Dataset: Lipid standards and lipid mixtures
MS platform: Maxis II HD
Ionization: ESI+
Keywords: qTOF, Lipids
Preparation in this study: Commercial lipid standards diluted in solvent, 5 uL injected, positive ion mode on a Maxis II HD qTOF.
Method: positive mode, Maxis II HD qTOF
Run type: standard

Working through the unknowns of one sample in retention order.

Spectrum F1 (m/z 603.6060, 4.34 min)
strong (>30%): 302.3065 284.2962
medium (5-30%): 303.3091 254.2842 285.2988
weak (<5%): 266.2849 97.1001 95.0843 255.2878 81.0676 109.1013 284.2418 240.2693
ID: Ion formula probably C36H79N2O4+. Confidence 0.51.
Fragment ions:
254.2842: C17H36N+
266.2849: C18H36N+
284.2962: C18H38NO+
302.3065: C18H40NO2+

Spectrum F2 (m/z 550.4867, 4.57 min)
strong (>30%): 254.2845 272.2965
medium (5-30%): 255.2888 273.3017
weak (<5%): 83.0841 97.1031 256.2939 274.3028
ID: Candidate ion formulas, none certain: C34H64NO4+ 0.55. Under C34H64NO4+: assigned ions: 272.2965 C17H38NO+, 254.2845 C17H36N+. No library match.

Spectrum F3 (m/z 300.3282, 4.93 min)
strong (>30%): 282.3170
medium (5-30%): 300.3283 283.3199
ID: Ion C19H42NO+, likely [M+H]+ of C19H41NO; structure open. Confidence 0.99.
Candidates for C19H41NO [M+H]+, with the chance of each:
0.12 1-aminononadecan-2-ol, CCCCCCCCCCCCCCCCCC(O)CN
0.88 something else
Fragment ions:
282.3170: C19H40N+ (loss of H2O)
300.3283: C19H42NO+ precursor

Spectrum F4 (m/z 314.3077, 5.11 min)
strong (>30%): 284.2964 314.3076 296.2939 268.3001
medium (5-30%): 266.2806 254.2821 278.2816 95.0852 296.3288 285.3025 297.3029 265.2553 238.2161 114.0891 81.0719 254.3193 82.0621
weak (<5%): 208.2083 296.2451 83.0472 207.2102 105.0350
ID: Losses from the precursor: H2O to 296.2939, CH2O to 284.2964, CH2O2 to 268.3001. Candidate ion formulas, none certain: C19H40NO2+ 0.93. If right, neutral C19H39NO2, [M+H]+. Under C19H40NO2+: peaks explained: 296.2939 C19H38NO+, 284.2964 C18H38NO+, 268.3001 C18H38N+, 265.2553 C18H33O+, 95.0852 C7H11+. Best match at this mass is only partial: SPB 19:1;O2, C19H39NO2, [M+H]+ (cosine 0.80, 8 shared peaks).

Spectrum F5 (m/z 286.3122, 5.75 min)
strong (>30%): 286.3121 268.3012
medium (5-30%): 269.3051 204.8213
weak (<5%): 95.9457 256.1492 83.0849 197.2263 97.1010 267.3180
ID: [M+H]+ of C18H39NO; a weak lead is 1-aminooctadecan-4-ol, CCCCCCCCCCCCCCC(O)CCCN or something close to it. Confidence 0.53.
Fragment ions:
83.0849: C6H11+
268.3012: C18H38N+ (loss of H2O)
286.3121: C18H40NO+ precursor

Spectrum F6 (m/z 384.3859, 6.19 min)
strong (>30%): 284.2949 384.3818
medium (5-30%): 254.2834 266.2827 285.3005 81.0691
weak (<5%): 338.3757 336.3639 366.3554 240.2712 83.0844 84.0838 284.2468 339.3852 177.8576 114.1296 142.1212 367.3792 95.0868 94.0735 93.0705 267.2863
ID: Ion formula probably C24H50NO2+. Confidence 0.65.
Fragment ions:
81.0691: C6H9+
254.2834: C17H36N+
266.2827: C18H36N+
284.2949: C18H38NO+
384.3818: C24H50NO2+ precursor

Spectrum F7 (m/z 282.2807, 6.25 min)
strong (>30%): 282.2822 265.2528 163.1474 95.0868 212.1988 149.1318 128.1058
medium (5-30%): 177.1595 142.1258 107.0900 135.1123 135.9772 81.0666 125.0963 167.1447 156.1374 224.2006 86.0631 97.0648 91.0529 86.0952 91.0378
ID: Tentatively the lipid FA 18:1 amide (C18H35NO, [M+H]+).

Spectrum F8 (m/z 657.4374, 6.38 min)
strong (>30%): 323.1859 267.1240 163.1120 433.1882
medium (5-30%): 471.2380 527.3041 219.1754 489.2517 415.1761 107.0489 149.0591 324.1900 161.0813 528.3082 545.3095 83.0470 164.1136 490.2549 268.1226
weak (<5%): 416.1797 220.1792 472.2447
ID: Tentatively CC(C)(C)c1cc(CCC(=O)OCC(CO)(CO)COC(=O)CCc2cc(C(C)(C)C)c(O)c(C(C)(C)C)c2)cc(C(C)(C)C)c1O (C39H60O8, [M+H]+). Class: Benzene and substituted derivatives. Confidence 0.63.
Candidates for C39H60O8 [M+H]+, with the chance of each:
0.63 CC(C)(C)c1cc(CCC(=O)OCC(CO)(CO)COC(=O)CCc2cc(C(C)(C)C)c(O)c(C(C)(C)C)c2)cc(C(C)(C)C)c1O
0.07 CC(C)(C)c1cc(CCC(=O)OCC(C)(COC(=O)CCc2cc(C(C)(C)C)c(O)c(C(C)(C)C)c2)C(O)O)cc(C(C)(C)C)c1O
0.30 something else
Fragment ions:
107.0489: C7H7O+
149.0591: C9H9O2+
161.0813: C7H13O4+
163.1120: C11H15O+
219.1754: C15H23O+
267.1240: C14H19O5+
323.1859: C18H27O5+
415.1761: C23H27O7+
433.1882: C23H29O8+
471.2380: C27H35O7+
489.2517: C27H37O8+
527.3041: C31H43O7+
545.3095: C31H45O8+

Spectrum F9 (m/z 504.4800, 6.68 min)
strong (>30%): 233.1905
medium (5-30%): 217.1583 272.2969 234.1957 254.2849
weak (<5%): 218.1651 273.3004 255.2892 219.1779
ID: Candidate ion formulas, none certain: C33H62NO2+ 0.82. Under C33H62NO2+: main product ions: 272.2969 C17H38NO+, 254.2849 C17H36N+, 233.1905 C16H25O+, 217.1583 C15H21O+. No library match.

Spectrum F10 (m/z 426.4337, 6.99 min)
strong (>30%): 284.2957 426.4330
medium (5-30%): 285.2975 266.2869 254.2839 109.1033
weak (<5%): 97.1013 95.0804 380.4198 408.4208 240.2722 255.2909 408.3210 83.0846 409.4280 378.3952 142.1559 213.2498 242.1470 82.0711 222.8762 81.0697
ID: Ion formula probably C27H56NO2+. Confidence 0.83.
Fragment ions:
97.1013: C7H13+
254.2839: C17H36N+
266.2869: C18H36N+
284.2957: C18H38NO+
426.4330: C27H56NO2+ precursor

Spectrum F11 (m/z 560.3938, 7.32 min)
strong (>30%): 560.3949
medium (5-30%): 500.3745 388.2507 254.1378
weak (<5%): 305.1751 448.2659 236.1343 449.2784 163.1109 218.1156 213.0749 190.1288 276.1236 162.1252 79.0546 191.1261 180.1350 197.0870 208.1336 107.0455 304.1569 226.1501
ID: Ion formula probably C31H55NNaO6+. Confidence 0.66.
Fragment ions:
79.0546: C6H7+
107.0455: C5H8NaO+
162.1252: C9H17NNa+
180.1350: C9H19NNaO+
208.1336: C12H18NO2+
218.1156: C11H17NNaO2+
276.1236: C15H18NO4+
304.1569: C17H22NO4+
448.2659: C23H39NNaO6+
560.3949: C31H55NNaO6+ precursor

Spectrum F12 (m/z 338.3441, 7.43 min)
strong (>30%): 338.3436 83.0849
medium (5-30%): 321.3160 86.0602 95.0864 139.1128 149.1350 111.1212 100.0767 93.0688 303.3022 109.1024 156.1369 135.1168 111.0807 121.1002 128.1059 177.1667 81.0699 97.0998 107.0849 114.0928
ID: Tentatively the lipid FA 22:1 amide (C22H43NO, [M+H]+). Confidence 0.54.
Fragment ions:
81.0699: C6H9+
83.0849: C6H11+
86.0602: C4H8NO+
93.0688: C7H9+
95.0864: C7H11+
100.0767: C5H10NO+
107.0849: C8H11+
109.1024: C8H13+
111.0807: C7H11O+
114.0928: C6H12NO+
121.1002: C9H13+
128.1059: C7H14NO+
135.1168: C10H15+
139.1128: C9H15O+
303.3022: C22H39+ (loss of H2O + NH3)
321.3160: C22H41O+ (loss of NH3)
338.3436: C22H44NO+ precursor

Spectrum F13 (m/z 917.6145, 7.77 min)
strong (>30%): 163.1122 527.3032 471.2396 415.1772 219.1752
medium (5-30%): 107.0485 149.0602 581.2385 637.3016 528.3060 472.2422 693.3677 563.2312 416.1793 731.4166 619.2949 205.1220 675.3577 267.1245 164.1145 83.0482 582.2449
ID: [M+H]+ of C56H84O10, probably CC(C)(C)c1cc(CCC(=O)OCC(CO)(COC(=O)CCc2cc(C(C)(C)C)c(O)c(C(C)(C)C)c2)COC(=O)CCc2cc(C(C)(C)C)c(O)c(C(C)(C)C)c2)cc(C(C)(C)C)c1O. Confidence 0.73.
Candidates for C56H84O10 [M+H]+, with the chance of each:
0.73 CC(C)(C)c1cc(CCC(=O)OCC(CO)(COC(=O)CCc2cc(C(C)(C)C)c(O)c(C(C)(C)C)c2)COC(=O)CCc2cc(C(C)(C)C)c(O)c(C(C)(C)C)c2)cc(C(C)(C)C)c1O
0.27 something else
Fragment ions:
83.0482: C5H7O+
107.0485: C7H7O+ hydroxybenzyl
149.0602: C9H9O2+
163.1122: C11H15O+
205.1220: C13H17O2+
219.1752: C15H23O+ (piece *Cc1cc(C(C)(C)C)c(O)c(C(C)(C)C)c1)
267.1245: C14H19O5+
415.1772: C23H27O7+
471.2396: C27H35O7+
527.3032: C31H43O7+
563.2312: C32H35O9+
581.2385: C32H37O10+
619.2949: C36H43O9+
637.3016: C36H45O10+
675.3577: C40H51O9+
693.3677: C40H53O10+
731.4166: C44H59O9+

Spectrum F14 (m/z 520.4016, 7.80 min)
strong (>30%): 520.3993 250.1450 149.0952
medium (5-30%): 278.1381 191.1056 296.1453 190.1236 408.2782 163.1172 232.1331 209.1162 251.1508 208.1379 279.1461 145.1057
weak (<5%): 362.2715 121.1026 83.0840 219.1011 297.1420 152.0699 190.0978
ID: Candidate ion formulas, none certain: C31H54NO5+ 0.54. Under C31H54NO5+: assigned ions: 408.2782 C23H38NO5+, 362.2715 C22H36NO3+, 278.1381 C15H20NO4+, 250.1450 C14H20NO3+, 232.1331 C14H18NO2+, 219.1011 C13H15O3+, 209.1162 C12H17O3+, 191.1056 C12H15O2+, 190.1236 C12H16NO+, 152.0699 C8H10NO2+, 149.0952 C10H13O+, 121.1026 C9H13+. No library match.

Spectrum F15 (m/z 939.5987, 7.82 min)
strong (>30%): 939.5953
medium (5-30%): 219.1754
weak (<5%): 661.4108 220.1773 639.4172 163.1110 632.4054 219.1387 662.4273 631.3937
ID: Tentatively CC(C)(C)c1cc(CCC(=O)OCC(CO)(COC(=O)CCc2cc(C(C)(C)C)c(O)c(C(C)(C)C)c2)COC(=O)CCc2cc(C(C)(C)C)c(O)c(C(C)(C)C)c2)cc(C(C)(C)C)c1O (C56H84O10, [M+Na]+). Confidence 0.67.
Candidates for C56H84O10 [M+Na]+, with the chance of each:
0.67 CC(C)(C)c1cc(CCC(=O)OCC(CO)(COC(=O)CCc2cc(C(C)(C)C)c(O)c(C(C)(C)C)c2)COC(=O)CCc2cc(C(C)(C)C)c(O)c(C(C)(C)C)c2)cc(C(C)(C)C)c1O
0.33 something else
Fragment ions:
219.1387: C14H19O2+
219.1754: C15H23O+
631.3937: C38H56NaO6+
939.5953: C56H84NaO10+ precursor

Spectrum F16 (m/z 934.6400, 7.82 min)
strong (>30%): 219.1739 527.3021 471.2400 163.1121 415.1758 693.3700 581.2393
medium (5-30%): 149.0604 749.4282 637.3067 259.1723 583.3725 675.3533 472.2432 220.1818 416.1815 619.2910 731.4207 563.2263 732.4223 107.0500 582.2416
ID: [M+NH4]+ of C56H84O10, probably CC(C)(C)c1cc(CCC(=O)OCC(CO)(COC(=O)CCc2cc(C(C)(C)C)c(O)c(C(C)(C)C)c2)COC(=O)CCc2cc(C(C)(C)C)c(O)c(C(C)(C)C)c2)cc(C(C)(C)C)c1O. Confidence 0.74.
Candidates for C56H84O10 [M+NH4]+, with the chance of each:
0.74 CC(C)(C)c1cc(CCC(=O)OCC(CO)(COC(=O)CCc2cc(C(C)(C)C)c(O)c(C(C)(C)C)c2)COC(=O)CCc2cc(C(C)(C)C)c(O)c(C(C)(C)C)c2)cc(C(C)(C)C)c1O
0.26 something else
Fragment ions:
107.0500: C7H7O+ hydroxybenzyl
149.0604: C9H9O2+
163.1121: C11H15O+
219.1739: C15H23O+ (piece *Cc1cc(C(C)(C)C)c(O)c(C(C)(C)C)c1)
415.1758: C23H27O7+
471.2400: C27H35O7+
527.3021: C31H43O7+
581.2393: C32H37O10+
637.3067: C36H45O10+
693.3700: C40H53O10+
749.4282: C44H61O10+

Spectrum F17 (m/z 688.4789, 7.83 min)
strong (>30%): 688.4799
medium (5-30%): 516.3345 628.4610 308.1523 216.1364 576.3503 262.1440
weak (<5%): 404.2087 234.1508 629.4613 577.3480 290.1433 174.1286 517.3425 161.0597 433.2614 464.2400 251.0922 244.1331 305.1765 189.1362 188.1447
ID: Fragments with one fitting formula: 174.1286 C12H16N+. Candidate ion formulas, none certain: C40H66NO8+ 0.10. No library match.

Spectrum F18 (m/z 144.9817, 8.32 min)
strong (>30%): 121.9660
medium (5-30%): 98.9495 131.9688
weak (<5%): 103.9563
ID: Likely inorganic or metal-containing ion. This scan alone may not settle the call. Confidence 0.73.

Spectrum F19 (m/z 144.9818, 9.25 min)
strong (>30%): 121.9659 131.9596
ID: Likely inorganic or metal-containing ion. Confidence 0.80.

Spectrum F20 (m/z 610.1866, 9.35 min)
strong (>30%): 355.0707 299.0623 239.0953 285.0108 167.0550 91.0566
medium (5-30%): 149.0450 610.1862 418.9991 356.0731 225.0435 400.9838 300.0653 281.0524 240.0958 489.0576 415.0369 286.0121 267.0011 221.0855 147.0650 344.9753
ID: Likely siloxane background ion. Confidence 0.95.

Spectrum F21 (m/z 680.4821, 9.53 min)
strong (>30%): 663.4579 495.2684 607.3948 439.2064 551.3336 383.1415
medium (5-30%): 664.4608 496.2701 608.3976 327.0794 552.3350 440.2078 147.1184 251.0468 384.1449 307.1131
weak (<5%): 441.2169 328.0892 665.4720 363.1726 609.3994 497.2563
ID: [M+NH4]+ of C42H63O4P, probably Tris(2,4-di-tert-butylphenyl)phosphate, CC(C)(C)c1ccc(OP(=O)(Oc2ccc(C(C)(C)C)cc2C(C)(C)C)Oc2ccc(C(C)(C)C)cc2C(C)(C)C)c(C(C)(C)C)c1. Class: Organic phosphoric acids and derivatives. Confidence 0.85.
Candidates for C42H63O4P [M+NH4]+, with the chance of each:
0.85 Tris(2,4-di-tert-butylphenyl)phosphate, CC(C)(C)c1ccc(OP(=O)(Oc2ccc(C(C)(C)C)cc2C(C)(C)C)Oc2ccc(C(C)(C)C)cc2C(C)(C)C)c(C(C)(C)C)c1
0.15 something else
Fragment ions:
147.1184: C11H15+
251.0468: C12H12O4P+
307.1131: C23H15O+
383.1415: C22H24O4P+
439.2064: C26H32O4P+
495.2684: C30H40O4P+
551.3336: C34H48O4P+
607.3948: C38H56O4P+ (loss of C4H11N)
663.4579: C42H64O4P+ (loss of NH3)

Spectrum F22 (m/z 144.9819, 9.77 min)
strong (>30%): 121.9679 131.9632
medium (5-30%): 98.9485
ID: Ion formula probably C2H7ClO3P+. Some main peaks are unassigned, so the spectrum may be mixed.
